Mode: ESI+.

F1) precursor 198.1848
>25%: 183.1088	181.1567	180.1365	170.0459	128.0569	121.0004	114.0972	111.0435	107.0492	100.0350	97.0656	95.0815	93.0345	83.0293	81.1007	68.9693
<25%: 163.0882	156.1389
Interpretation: Best ion formula, uncertain: C12H24NO+. Much of the strong signal is not assigned to this ion. Retention time: 96.3 min. Collision energy 35.

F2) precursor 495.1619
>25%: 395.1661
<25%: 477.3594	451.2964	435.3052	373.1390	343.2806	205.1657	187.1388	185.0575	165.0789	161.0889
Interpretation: No formula scored well. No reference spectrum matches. Retention time: 76.9 min. Collision energy 35.

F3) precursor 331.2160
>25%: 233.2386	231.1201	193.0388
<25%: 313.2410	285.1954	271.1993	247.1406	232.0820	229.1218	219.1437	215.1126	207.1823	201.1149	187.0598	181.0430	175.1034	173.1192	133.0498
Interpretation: Mass differences fit H3PO4 to 233.2386. No formula scored well. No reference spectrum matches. Retention time: 83.6 min. Collision energy 35.

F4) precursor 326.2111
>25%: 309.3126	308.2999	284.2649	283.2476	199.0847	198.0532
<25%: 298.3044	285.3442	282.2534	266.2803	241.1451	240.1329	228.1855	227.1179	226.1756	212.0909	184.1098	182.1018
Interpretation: Best ion formula, uncertain: C21H28NO2+. Much of the strong signal is not assigned to this ion. Retention time: 94.8 min. Collision energy 35.

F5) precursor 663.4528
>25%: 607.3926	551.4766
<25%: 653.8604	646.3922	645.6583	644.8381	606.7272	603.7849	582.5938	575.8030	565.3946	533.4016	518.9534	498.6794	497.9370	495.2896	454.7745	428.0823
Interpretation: Best ion formula, uncertain: C42H64O4P+. Estimated probability 0.57. Retention time: 101.4 min. Collision energy 35.
Peaks:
  607.3926 C38H56O4P+ loss of C4H8

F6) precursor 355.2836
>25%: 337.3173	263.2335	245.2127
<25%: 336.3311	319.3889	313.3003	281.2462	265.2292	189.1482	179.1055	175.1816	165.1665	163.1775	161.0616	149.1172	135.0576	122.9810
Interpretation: Best ion formula, uncertain: C21H39O4+. A better scan would help confirm this. Much of the strong signal is not assigned to this ion. Retention time: 85.8 min. Collision energy 35.

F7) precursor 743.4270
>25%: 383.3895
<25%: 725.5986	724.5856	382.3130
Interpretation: No formula scored well. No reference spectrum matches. Retention time: 74.6 min. Collision energy 35.

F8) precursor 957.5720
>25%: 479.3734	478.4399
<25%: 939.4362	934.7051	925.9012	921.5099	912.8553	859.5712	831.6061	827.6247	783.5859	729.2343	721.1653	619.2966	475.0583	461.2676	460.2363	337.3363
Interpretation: Best ion formula, uncertain: C58H77N4O8+. Another ion of the same compound would help confirm this. Estimated probability 0.51. Retention time: 79.6 min. Collision energy 35.
Peaks:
  460.2363 C28H32N2O4+•
  461.2676 C30H37O4+
  478.4399 C34H56N+
  783.5859 C54H75N2O2+ loss of C4H2N2O6
  859.5712 C54H75N4O5+ loss of C4H2O3

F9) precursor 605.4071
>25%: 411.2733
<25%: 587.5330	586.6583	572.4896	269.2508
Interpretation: Tentative formulas, best first: C35H57O8+ (score 0.12, explains 48%); C32H61O8S+ (score 0.08, explains 48%). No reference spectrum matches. Retention time: 92.3 min. Collision energy 35.

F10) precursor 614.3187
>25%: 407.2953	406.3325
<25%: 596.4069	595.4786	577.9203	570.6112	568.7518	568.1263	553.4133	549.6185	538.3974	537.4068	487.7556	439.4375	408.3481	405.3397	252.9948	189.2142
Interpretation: Tentative formulas, best first: C30H48NO12+ (score 0.09, explains 48%). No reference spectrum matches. Retention time: 73.0 min. Collision energy 35.

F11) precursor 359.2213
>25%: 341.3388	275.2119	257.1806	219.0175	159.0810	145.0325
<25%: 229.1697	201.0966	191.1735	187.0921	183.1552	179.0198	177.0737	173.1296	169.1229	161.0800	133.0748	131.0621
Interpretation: Best ion formula, uncertain: C22H31O4+. Much of the strong signal is not assigned to this ion. Retention time: 95.4 min. Collision energy 35.

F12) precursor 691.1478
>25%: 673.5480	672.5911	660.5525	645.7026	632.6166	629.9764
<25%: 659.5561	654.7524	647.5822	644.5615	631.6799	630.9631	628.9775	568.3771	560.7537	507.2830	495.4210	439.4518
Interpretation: Reads as inorganic or metal-containing ion. Estimated probability 0.65. Retention time: 98.9 min. Collision energy 35.

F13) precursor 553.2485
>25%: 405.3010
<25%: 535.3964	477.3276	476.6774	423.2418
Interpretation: Tentative formulas, best first: C28H43O7P2+ (score 0.35, explains 70%). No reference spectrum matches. Retention time: 71.1 min. Collision energy 35.

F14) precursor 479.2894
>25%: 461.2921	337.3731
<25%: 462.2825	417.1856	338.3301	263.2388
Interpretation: Best ion formula, uncertain: C29H39N2O4+. A better scan would help confirm this. Much of the strong signal is not assigned to this ion. Retention time: 79.5 min. Collision energy 35.

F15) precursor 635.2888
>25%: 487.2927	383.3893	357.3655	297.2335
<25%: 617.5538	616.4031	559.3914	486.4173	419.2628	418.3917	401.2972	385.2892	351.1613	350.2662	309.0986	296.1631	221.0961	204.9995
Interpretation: Tentative formulas, best first: C27H53KN2O8PS+ (score 0.11, explains 76%). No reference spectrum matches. Retention time: 74.0 min. Collision energy 35.

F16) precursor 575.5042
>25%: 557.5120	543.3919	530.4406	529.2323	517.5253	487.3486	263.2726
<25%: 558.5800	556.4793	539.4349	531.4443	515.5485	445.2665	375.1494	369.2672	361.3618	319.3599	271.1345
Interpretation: Best ion formula, uncertain: C37H67O4+. A better scan would help confirm this. Much of the strong signal is not assigned to this ion. Retention time: 96.1 min. Collision energy 35.

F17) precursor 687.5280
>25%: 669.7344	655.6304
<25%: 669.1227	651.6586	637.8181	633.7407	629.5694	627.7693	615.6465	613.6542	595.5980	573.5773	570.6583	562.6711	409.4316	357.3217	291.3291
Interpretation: Reads as inorganic or metal-containing ion. Estimated probability 0.65. Retention time: 82.7 min. Collision energy 35.

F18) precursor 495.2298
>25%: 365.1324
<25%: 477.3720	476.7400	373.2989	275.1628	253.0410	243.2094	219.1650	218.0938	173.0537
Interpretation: Tentative formulas, best first: C22H36N2NaO9+ (score 0.09, explains 64%). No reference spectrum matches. Retention time: 71.4 min. Collision energy 35.

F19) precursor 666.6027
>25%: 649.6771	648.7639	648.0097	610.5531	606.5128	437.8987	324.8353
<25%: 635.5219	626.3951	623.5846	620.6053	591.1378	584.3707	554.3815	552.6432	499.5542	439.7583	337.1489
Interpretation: Reads as inorganic or metal-containing ion. Estimated probability 0.65. Retention time: 104.7 min. Collision energy 35.

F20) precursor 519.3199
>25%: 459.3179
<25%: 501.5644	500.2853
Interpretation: Tentative formulas, best first: C30H44N2NaO4+ (score 0.08, explains 49%). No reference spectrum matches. Retention time: 89.5 min. Collision energy 35.

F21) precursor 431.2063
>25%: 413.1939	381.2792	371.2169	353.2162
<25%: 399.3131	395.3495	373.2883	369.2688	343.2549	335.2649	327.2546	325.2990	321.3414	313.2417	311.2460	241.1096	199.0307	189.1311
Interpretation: Best ion formula, uncertain: C24H31O7+. Much of the strong signal is not assigned to this ion. Retention time: 75.1 min. Collision energy 35.

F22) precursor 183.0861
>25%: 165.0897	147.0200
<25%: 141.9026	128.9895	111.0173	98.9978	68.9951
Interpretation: Best ion formula, uncertain: C6H15O6+. Much of the strong signal is not assigned to this ion. Retention time: 72.0 min. Collision energy 35.

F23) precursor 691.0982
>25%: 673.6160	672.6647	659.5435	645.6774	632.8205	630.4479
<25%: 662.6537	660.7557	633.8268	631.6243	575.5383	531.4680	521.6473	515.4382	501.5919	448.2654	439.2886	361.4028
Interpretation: Reads as inorganic or metal-containing ion. Estimated probability 0.65. Retention time: 99.0 min. Collision energy 35.

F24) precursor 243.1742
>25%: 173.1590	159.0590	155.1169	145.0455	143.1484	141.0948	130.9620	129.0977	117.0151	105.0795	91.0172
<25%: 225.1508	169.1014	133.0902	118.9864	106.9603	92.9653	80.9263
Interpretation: Low-mass fragments fit 169.1014 C13H13+. No formula scored well. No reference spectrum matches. Retention time: 74.0 min. Collision energy 35.

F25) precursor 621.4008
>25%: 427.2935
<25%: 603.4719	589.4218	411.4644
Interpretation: Tentative formulas, best first: C30H64NaO7P2+ (score 0.09, explains 67%). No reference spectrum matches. Retention time: 88.8 min. Collision energy 35.

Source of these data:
Listed for the study as a whole: Petroselinum crispum, blank sample
Mass spectrometer: LTQ-FT (Thermo Fisher Scientific)
Sample: tissue: root; organism: Petroselinum crispum; cultivar: Paramount
Study: LC-MS analysis of parsley
